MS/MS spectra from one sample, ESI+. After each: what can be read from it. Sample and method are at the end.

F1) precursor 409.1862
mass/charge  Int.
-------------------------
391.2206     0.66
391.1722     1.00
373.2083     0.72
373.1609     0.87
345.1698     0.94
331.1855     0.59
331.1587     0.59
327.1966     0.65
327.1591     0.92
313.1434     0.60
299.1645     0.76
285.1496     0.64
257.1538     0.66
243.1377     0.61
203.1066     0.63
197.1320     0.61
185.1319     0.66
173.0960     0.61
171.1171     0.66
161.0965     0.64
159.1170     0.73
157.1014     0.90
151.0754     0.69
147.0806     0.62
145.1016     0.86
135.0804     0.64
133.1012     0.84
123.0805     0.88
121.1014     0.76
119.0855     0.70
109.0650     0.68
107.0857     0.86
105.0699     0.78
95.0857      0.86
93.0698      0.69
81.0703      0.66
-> Ion C21H29O8+, likely [M+H]+ of C21H28O8; structure open. This scan alone may not settle the call. Retention 7.1 min.
Assigned peaks: 81.0703 C6H9+; 93.0698 C7H9+; 95.0857 C7H11+; 105.0699 C8H9+; 107.0857 C8H11+; 109.0650 C7H9O+; 119.0855 C9H11+; 121.1014 C9H13+; 123.0805 C8H11O+; 135.0804 C9H11O+; 147.0806 C10H11O+; 151.0754 C9H11O2+; 157.1014 C12H13+; 159.1170 C12H15+; 161.0965 C11H13O+; 171.1171 C13H15+; 173.0960 C12H13O+; 185.1319 C14H17+; 197.1320 C15H17+; 203.1066 C13H15O2+; 243.1377 C16H19O2+; 257.1538 C17H21O2+; 285.1496 C18H21O3+; 299.1645 C19H23O3+; 313.1434 C19H21O4+; 327.1591 C20H23O4+; 345.1698 C20H25O5+

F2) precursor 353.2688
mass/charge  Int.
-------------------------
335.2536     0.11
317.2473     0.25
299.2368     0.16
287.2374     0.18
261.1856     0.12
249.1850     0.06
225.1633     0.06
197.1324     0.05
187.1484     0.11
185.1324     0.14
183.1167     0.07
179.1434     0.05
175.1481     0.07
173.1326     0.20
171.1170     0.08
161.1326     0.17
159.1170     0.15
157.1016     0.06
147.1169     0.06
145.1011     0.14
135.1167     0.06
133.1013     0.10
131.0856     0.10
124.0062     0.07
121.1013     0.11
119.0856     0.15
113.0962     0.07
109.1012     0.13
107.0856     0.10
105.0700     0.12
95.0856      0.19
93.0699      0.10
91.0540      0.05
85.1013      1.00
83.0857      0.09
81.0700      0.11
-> Ion C21H37O4+, likely [M+H]+ of C21H36O4; structure open. Retention 9.8 min.
Assigned peaks: 81.0700 C6H9+; 83.0857 C6H11+; 85.1013 C6H13+; 91.0540 C7H7+; 93.0699 C7H9+; 95.0856 C7H11+; 105.0700 C8H9+; 107.0856 C8H11+; 109.1012 C8H13+; 113.0962 C7H13O+; 119.0856 C9H11+; 121.1013 C9H13+; 131.0856 C10H11+; 135.1167 C10H15+; 147.1169 C11H15+; 157.1016 C12H13+; 159.1170 C12H15+; 161.1326 C12H17+; 171.1170 C13H15+; 173.1326 C13H17+; 175.1481 C13H19+; 179.1434 C12H19O+; 183.1167 C14H15+; 185.1324 C14H17+; 187.1484 C14H19+; 249.1850 C16H25O2+; 287.2374 C20H31O+; 299.2368 C21H31O+; 317.2473 C21H33O2+

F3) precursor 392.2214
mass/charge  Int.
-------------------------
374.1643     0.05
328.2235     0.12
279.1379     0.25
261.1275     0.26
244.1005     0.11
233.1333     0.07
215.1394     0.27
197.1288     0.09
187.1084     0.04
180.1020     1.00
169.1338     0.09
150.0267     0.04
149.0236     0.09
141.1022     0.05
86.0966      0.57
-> Ion C17H34N3O5S+, likely [M+H]+ of C17H33N3O5S; structure open. Class: Polypeptides. Retention 4.3 min.
Assigned peaks: 86.0966 C5H12N+; 141.1022 C7H13N2O+; 149.0236 C8H5O3+; 169.1338 C9H17N2O+; 180.1020 C10H14NO2+; 187.1084 C8H15N2O3+; 197.1288 C10H17N2O2+; 215.1394 C10H19N2O3+; 244.1005 C11H18NO3S+; 261.1275 C11H21N2O3S+; 279.1379 C11H23N2O4S+; 328.2235 C16H30N3O4+

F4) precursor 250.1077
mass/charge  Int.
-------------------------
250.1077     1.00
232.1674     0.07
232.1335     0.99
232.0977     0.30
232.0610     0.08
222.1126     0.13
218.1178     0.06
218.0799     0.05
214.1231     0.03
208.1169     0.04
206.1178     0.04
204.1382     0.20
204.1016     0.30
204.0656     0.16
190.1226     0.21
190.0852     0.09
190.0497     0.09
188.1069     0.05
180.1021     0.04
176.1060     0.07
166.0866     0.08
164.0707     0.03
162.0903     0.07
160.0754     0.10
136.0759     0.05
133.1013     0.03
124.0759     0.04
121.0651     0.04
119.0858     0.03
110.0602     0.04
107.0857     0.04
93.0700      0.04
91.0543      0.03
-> The ion is C13H16NO4+. Retention 3.9 min.
Assigned peaks: 136.0759 C8H10NO+; 160.0754 C10H10NO+; 166.0866 C9H12NO2+; 188.1069 C12H14NO+; 190.0497 C10H8NO3+; 204.0656 C11H10NO3+; 204.1016 C12H14NO2+; 206.1178 C12H16NO2+; 222.1126 C12H16NO3+; 232.0977 C13H14NO3+; 250.1077 C13H16NO4+ (precursor)

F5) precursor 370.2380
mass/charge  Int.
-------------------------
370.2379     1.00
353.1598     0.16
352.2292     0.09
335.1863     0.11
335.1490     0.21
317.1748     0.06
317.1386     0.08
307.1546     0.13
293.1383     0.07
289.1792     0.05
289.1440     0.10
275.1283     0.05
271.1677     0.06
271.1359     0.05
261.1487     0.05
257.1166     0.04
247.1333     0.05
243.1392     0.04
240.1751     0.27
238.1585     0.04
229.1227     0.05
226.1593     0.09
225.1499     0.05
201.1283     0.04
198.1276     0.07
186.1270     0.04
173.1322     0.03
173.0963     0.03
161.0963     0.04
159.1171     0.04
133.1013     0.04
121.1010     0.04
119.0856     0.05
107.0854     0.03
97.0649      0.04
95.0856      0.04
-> Tentative composition C23H32NO3+. Retention 6.5 min.
Assigned peaks: 95.0856 C7H11+; 97.0649 C6H9O+; 107.0854 C8H11+; 119.0856 C9H11+; 121.1010 C9H13+; 159.1171 C12H15+; 161.0963 C11H13O+; 173.0963 C12H13O+; 173.1322 C13H17+; 186.1270 C13H16N+; 198.1276 C14H16N+; 201.1283 C14H17O+; 226.1593 C16H20N+; 229.1227 C15H17O2+; 238.1585 C17H20N+; 240.1751 C17H22N+; 247.1333 C15H19O3+; 257.1166 C16H17O3+; 261.1487 C16H21O3+; 289.1792 C18H25O3+; 370.2379 C23H32NO3+ (precursor)

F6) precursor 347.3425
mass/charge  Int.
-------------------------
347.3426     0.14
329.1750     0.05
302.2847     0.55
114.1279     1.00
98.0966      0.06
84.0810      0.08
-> Ion C23H43N2+, likely [M+H]+ of C23H42N2; structure open. Retention 7.9 min.
Assigned peaks: 84.0810 C5H10N+; 98.0966 C6H12N+; 114.1279 C7H16N+; 302.2847 C21H36N+; 347.3426 C23H43N2+ (precursor)

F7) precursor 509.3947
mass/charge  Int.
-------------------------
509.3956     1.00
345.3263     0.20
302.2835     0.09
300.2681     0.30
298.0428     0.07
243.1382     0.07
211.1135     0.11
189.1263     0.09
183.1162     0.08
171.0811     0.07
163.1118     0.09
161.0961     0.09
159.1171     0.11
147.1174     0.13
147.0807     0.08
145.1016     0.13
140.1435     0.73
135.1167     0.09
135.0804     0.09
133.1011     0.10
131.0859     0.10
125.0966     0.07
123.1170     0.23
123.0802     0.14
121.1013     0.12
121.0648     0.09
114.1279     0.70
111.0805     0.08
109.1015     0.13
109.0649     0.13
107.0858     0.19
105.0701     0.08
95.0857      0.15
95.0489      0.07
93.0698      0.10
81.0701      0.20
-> Tentative composition C29H53N2O5+. Retention 8.9 min.
Assigned peaks: 81.0701 C6H9+; 93.0698 C7H9+; 95.0489 C6H7O+; 95.0857 C7H11+; 105.0701 C8H9+; 107.0858 C8H11+; 109.0649 C7H9O+; 109.1015 C8H13+; 111.0805 C7H11O+; 114.1279 C7H16N+; 121.0648 C8H9O+; 121.1013 C9H13+; 123.0802 C8H11O+; 123.1170 C9H15+; 125.0966 C8H13O+; 131.0859 C10H11+; 135.0804 C9H11O+; 135.1167 C10H15+; 140.1435 C9H18N+; 147.0807 C10H11O+; 147.1174 C11H15+; 159.1171 C12H15+; 161.0961 C11H13O+; 163.1118 C11H15O+; 171.0811 C12H11O+; 183.1162 C14H15+; 243.1382 C16H19O2+; 300.2681 C21H34N+; 302.2835 C21H36N+; 345.3263 C23H41N2+; 509.3956 C29H53N2O5+ (precursor)
Candidates for C29H49NO5 [M+NH4]+, with the chance of each: 0.45 Lipstatin, CCCCCC=CCC=CCC(CC1OC(=O)C1CCCCCC)OC(=O)C(CC(C)C)NC=O; 0.05 CCCCCC=CCC=CCC(CC1OC(=O)C1CCCCCC)OC(=O)C(NC=O)C(C)CC; 0.50 none of these

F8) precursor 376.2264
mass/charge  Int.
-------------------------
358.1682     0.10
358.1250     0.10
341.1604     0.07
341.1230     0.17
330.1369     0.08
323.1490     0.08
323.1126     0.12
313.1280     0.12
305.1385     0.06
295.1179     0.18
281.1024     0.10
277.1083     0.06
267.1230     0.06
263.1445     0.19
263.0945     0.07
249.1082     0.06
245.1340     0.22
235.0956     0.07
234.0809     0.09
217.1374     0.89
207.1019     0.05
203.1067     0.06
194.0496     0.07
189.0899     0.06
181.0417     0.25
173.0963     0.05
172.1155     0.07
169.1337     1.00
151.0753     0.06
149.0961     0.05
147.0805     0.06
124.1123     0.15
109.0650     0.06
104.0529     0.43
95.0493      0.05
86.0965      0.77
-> Ion C17H34N3O4S+, likely [M+H]+ of C17H33N3O4S; structure open. Class: Carboxylic acids and derivatives. Retention 4.8 min.
Assigned peaks: 86.0965 C5H12N+; 95.0493 C6H7O+; 104.0529 C4H10NS+; 109.0650 C7H9O+; 124.1123 C8H14N+; 147.0805 C10H11O+; 149.0961 C10H13O+; 151.0753 C9H11O2+; 169.1337 C9H17N2O+; 172.1155 C9H18NS+; 173.0963 C12H13O+; 203.1067 C13H15O2+; 217.1374 C10H21N2OS+; 263.1445 C14H21N3S+•
Candidates for C17H33N3O4S [M+H]+, with the chance of each: 0.18 Leu-Met-Leu, CSCCC(NC(=O)C(N)CC(C)C)C(=O)NC(CC(C)C)C(=O)O; 0.11 Met-Leu-Leu, CSCCC(N)C(=O)NC(CC(C)C)C(=O)NC(CC(C)C)C(=O)O; 0.08 Ile-Met-Leu, CCC(C)C(N)C(=O)NC(CCSC)C(=O)NC(CC(C)C)C(=O)O; 0.07 Leu-Met-Ile, CCC(C)C(NC(=O)C(CCSC)NC(=O)C(N)CC(C)C)C(=O)O; 0.05 Ile-Met-Ile, CCC(C)C(N)C(=O)NC(CCSC)C(=O)NC(C(=O)O)C(C)CC; 0.51 none of these

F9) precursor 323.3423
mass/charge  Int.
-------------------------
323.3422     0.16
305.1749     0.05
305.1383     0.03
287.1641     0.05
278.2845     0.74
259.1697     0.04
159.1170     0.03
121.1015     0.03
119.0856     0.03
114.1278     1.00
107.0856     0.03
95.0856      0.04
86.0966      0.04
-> Precursor loses C2H7N to 278.2845. By mass alone: 114.1278 C7H16N+. Candidate ion formulas, none certain: C21H43N2+ 0.26. Retention 7.5 min.

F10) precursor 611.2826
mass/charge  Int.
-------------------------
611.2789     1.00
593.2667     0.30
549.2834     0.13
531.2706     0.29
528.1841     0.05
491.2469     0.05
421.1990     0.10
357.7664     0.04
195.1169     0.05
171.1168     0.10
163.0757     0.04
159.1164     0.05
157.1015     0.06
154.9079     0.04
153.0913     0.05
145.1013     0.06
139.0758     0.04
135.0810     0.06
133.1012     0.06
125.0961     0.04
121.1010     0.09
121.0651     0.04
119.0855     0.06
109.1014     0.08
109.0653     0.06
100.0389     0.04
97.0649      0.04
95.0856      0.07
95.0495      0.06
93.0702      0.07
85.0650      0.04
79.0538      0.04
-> By mass alone: 171.1168 C13H15+, 157.1015 C12H13+, 153.0913 C9H13O2+, 139.0758 C8H11O2+, 135.0810 C9H11O+, 125.0961 C8H13O+, 121.1010 C9H13+, 121.0651 C8H9O+, 119.0855 C9H11+, 109.1014 C8H13+, 109.0653 C7H9O+, 100.0389 C4H6NO2+, 97.0649 C6H9O+, 95.0856 C7H11+, 95.0495 C6H7O+, 93.0702 C7H9+, 85.0650 C5H9O+, 79.0538 C6H7+. Retention 9.7 min.

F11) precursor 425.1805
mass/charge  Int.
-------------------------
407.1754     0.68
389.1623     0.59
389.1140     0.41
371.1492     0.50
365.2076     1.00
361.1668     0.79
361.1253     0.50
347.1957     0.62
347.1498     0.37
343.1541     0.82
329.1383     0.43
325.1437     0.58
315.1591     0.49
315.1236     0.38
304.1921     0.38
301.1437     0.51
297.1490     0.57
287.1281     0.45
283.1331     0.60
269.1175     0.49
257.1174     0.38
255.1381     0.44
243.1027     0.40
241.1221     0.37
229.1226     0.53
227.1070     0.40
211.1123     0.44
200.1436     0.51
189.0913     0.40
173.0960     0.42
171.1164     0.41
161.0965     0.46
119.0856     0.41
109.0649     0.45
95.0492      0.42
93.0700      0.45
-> Ion C21H29O9+, likely [M+H]+ of C21H28O9; structure open. Retention 5.1 min.
Assigned peaks: 93.0700 C7H9+; 95.0492 C6H7O+; 109.0649 C7H9O+; 119.0856 C9H11+; 161.0965 C11H13O+; 171.1164 C13H15+; 173.0960 C12H13O+; 189.0913 C12H13O2+; 211.1123 C15H15O+; 227.1070 C15H15O2+; 229.1226 C15H17O2+; 241.1221 C16H17O2+; 243.1027 C15H15O3+; 255.1381 C17H19O2+; 257.1174 C16H17O3+; 283.1331 C18H19O3+; 287.1281 C17H19O4+; 297.1490 C19H21O3+; 301.1437 C18H21O4+; 315.1236 C18H19O5+; 315.1591 C19H23O4+; 325.1437 C20H21O4+; 329.1383 C19H21O5+; 343.1541 C20H23O5+; 347.1498 C19H23O6+; 371.1492 C21H23O6+

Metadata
Source given for the study: environmental samples
Mass spectrometer: Q Exactive
Run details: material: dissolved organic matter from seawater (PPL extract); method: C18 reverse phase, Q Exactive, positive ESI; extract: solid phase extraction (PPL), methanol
Study: Lab ETNP 2017 and 2018
Repository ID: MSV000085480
